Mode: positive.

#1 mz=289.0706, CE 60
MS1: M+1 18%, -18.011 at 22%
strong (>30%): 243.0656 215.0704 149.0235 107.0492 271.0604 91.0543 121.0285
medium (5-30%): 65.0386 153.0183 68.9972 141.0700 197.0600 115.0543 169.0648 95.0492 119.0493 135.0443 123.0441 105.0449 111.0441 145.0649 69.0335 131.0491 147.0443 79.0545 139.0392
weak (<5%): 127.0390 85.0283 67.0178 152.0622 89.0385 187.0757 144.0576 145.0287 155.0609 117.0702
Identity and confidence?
[M+H]+ of C15H12O6, probably Dihydrokaempferol, O=C1c2c(O)cc(O)cc2OC(c2ccc(O)cc2)C1O. Class: Flavonoids. Retention time: 4.3 min.
Assigned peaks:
65.0386 C5H5+
67.0178 C4H3O+
68.9972 C3HO2+
69.0335 C4H5O+
79.0545 C6H7+
85.0283 C4H5O2+
91.0543 C7H7+ benzyl/tropylium
95.0492 C6H7O+
107.0492 C7H7O+
111.0441 C6H7O2+
115.0543 C9H7+
119.0493 C8H7O+
121.0285 C7H5O2+
123.0441 C7H7O2+
127.0390 C6H7O3+
131.0491 C9H7O+
135.0443 C8H7O2+
139.0392 C7H7O3+
141.0700 C11H9+
145.0649 C10H9O+
147.0443 C9H7O2+
149.0235 C8H5O3+
153.0183 C7H5O4+
169.0648 C12H9O+
197.0600 C13H9O2+
215.0704 C13H11O3+
243.0656 C14H11O4+
271.0604 C15H11O5+
Candidates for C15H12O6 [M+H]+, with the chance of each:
Dihydrokaempferol, O=C1c2c(O)cc(O)cc2OC(c2ccc(O)cc2)C1O, p=0.70
other, p=0.30

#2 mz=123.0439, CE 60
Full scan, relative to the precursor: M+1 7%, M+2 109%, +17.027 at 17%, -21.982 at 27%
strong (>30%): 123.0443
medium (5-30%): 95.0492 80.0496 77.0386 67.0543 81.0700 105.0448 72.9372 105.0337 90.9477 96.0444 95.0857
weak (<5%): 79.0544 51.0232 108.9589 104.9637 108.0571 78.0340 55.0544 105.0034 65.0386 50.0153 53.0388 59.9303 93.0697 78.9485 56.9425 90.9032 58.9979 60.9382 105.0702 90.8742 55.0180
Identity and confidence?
Likely formula C7H6O2 ([M+H]+, ion C7H7O2+). Retention time: 4.3 min.

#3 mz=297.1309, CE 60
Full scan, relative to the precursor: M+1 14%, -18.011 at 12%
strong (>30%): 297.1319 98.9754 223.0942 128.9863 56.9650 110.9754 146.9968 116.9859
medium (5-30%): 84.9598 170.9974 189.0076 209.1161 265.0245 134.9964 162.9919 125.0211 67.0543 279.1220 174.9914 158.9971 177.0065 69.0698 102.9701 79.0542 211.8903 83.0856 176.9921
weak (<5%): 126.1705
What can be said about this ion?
Small ions: 83.0856 C6H11+, 79.0542 C6H7+, 69.0698 C5H9+, 67.0543 C5H7+. Retention time: 4.5 min.

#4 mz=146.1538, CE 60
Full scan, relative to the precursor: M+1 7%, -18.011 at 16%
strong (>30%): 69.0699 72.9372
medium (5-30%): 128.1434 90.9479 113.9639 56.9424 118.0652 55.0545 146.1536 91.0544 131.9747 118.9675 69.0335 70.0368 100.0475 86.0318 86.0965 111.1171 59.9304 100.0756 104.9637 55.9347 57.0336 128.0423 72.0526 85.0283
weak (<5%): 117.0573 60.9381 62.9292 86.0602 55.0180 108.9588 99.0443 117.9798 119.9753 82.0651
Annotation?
Likely formula C8H19NO ([M+H]+, ion C8H20NO+). Retention time: 4.6 min.

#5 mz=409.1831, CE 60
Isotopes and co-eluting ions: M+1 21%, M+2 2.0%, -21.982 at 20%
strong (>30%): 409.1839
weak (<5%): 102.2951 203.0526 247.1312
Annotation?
The ion is C19H30NaO8+. Retention time: 4.6 min.

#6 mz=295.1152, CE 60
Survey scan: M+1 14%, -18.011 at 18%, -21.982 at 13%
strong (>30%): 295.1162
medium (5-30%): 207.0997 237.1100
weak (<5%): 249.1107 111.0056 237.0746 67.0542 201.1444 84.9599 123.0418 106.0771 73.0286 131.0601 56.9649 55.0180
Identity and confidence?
Likely formula C13H20O6 ([M+Na]+, ion C13H20NaO6+). Retention time: 4.7 min.
Assigned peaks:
55.0180 C3H3O+
67.0542 C5H7+
73.0286 C3H5O2+
111.0056 C3H4NaO3+
123.0418 C5H8NaO2+
207.0997 C10H16NaO3+
237.1100 C11H18NaO4+
249.1107 C12H18NaO4+
295.1162 C13H20NaO6+ precursor

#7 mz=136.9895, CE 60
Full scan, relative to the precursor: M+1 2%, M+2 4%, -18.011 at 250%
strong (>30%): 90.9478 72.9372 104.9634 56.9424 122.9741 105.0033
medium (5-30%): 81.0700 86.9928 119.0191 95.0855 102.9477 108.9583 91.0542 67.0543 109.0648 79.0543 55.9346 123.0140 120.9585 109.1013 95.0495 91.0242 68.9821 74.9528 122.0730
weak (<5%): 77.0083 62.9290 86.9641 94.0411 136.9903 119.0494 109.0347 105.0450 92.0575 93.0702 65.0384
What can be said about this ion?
Reads as inorganic or metal-containing ion. Retention time: 4.8 min.

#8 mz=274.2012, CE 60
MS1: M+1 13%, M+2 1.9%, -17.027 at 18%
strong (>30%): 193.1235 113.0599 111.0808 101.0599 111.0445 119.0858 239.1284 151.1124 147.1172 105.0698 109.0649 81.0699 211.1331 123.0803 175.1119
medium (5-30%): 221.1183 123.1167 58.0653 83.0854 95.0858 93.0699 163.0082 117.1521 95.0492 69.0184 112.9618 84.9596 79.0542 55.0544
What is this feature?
The ion is C14H28NO4+. Retention time: 4.9 min.
Assigned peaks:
55.0544 C4H7+
79.0542 C6H7+
81.0699 C6H9+
83.0854 C6H11+
93.0699 C7H9+
95.0492 C6H7O+
95.0858 C7H11+
101.0599 C5H9O2+
105.0698 C8H9+
109.0649 C7H9O+
111.0445 C6H7O2+
111.0808 C7H11O+
113.0599 C6H9O2+
119.0858 C9H11+
123.0803 C8H11O+
123.1167 C9H15+
147.1172 C11H15+
175.1119 C12H15O+
211.1331 C12H19O3+

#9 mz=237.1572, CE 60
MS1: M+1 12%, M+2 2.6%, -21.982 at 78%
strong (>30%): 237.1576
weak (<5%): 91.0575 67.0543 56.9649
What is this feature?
The ion is C11H22N2NaO2+. This ion alone may not settle the call. Retention time: 4.9 min.

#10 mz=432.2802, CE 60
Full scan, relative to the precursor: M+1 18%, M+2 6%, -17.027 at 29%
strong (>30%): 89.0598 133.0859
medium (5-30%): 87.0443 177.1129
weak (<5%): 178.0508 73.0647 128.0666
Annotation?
[M+NH4]+ of C18H38O10, probably Nonaethylene glycol, OCCOCCOCCOCCOCCOCCOCCOCCOCCO. Class: Organooxygen compounds. Retention time: 5.0 min.
Assigned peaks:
87.0443 C4H7O2+
89.0598 C4H9O2+
133.0859 C6H13O3+
177.1129 C8H17O4+
Candidates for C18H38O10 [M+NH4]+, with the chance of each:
Nonaethylene glycol, OCCOCCOCCOCCOCCOCCOCCOCCOCCO, p=0.86
other, p=0.14

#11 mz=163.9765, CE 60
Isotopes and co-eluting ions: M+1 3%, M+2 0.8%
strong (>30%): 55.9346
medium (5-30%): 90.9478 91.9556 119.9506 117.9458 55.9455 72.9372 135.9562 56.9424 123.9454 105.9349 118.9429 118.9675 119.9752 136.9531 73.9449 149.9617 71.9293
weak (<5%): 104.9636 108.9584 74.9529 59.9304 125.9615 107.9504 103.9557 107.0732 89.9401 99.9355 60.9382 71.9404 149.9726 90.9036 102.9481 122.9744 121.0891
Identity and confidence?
Reads as inorganic or metal-containing ion. Retention time: 5.0 min.

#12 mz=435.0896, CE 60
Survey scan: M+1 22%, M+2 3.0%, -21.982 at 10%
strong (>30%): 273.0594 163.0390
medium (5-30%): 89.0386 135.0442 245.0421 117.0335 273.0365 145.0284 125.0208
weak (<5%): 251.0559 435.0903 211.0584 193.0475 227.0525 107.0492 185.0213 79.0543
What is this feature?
Likely formula C18H20O11 ([M+Na]+, ion C18H20NaO11+). Retention time: 5.3 min.
Assigned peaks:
89.0386 C7H5+
117.0335 C8H5O+
125.0208 C4H6NaO3+
135.0442 C8H7O2+
145.0284 C9H5O2+
163.0390 C9H7O3+
245.0421 C11H10NaO5+
251.0559 C12H11O6+
273.0365 C12H10NaO6+
435.0903 C18H20NaO11+ precursor

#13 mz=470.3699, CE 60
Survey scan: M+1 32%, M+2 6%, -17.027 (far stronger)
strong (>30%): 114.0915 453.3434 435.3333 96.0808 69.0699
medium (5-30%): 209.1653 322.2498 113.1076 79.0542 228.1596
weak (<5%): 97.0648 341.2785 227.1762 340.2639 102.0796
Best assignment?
[M+NH4]+ of C24H44N4O4; best candidate, uncertain: O=C1CCCCCNC(=O)CCCCCNC(=O)CCCCCNC(=O)CCCCCN1. Retention time: 5.4 min.
Assigned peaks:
69.0699 C5H9+
79.0542 C6H7+
96.0808 C6H10N+
97.0648 C6H9O+
113.1076 C6H13N2+
114.0915 C6H12NO+
209.1653 C12H21N2O+
228.1596 C12H22NO3+
322.2498 C18H32N3O2+
435.3333 C24H43N4O3+
453.3434 C24H45N4O4+
Candidates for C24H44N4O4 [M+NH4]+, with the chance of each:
O=C1CCCCCNC(=O)CCCCCNC(=O)CCCCCNC(=O)CCCCCN1, p=0.60
other, p=0.40

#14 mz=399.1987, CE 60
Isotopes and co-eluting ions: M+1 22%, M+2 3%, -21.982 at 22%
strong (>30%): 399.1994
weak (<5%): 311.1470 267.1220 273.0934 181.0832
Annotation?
Best ion formula, uncertain: C18H32NaO8+. Retention time: 5.4 min.
Assigned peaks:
181.0832 C8H14NaO3+
311.1470 C14H24NaO6+
399.1994 C18H32NaO8+ precursor

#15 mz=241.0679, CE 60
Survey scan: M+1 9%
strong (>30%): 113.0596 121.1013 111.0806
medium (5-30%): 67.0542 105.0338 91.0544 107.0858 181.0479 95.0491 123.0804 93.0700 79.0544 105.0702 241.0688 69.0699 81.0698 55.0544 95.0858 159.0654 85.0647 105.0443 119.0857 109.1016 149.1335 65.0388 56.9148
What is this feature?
[M+Na]+ of C9H14O6; a weak lead is triacetin, CC(=O)OCC(COC(C)=O)OC(C)=O or something close to it. This scan alone may not settle the call. Retention time: 5.6 min.
Assigned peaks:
55.0544 C4H7+
65.0388 C5H5+
67.0542 C5H7+
69.0699 C5H9+
79.0544 C6H7+
81.0698 C6H9+
85.0647 C5H9O+
91.0544 C7H7+
93.0700 C7H9+
95.0491 C6H7O+
95.0858 C7H11+
105.0338 C7H5O+
105.0702 C8H9+
111.0806 C7H11O+
113.0596 C6H9O2+
123.0804 C8H11O+
159.0654 C7H11O4+
181.0479 C7H10NaO4+
241.0688 C9H14NaO6+ precursor
Candidates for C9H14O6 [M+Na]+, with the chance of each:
triacetin, CC(=O)OCC(COC(C)=O)OC(C)=O, p=0.25
other, p=0.75

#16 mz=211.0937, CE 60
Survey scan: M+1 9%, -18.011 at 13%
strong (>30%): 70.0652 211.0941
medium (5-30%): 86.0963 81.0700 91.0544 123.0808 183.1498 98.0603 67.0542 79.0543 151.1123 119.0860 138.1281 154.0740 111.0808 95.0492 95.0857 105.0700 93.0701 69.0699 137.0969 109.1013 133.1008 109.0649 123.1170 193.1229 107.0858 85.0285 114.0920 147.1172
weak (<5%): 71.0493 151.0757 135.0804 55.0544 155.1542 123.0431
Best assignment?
Small ions: 111.0808 C7H11O+, 109.1013 C8H13+, 95.0857 C7H11+, 85.0285 C4H5O2+, 81.0700 C6H9+, 70.0652 C4H8N+, 69.0699 C5H9+, 67.0542 C5H7+. Commonly read as 70.0652 (proline immonium), though other structures fit. Retention time: 5.6 min.

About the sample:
Source: Cormus domestica
Acquired on: Thermo Q Exactive Orbitrap
Time: T3 (ripening stage 3)
Method: positive mode, data-dependent top5 MS2
Extract: ethanol:water 4:1
Material: fruit
Sample: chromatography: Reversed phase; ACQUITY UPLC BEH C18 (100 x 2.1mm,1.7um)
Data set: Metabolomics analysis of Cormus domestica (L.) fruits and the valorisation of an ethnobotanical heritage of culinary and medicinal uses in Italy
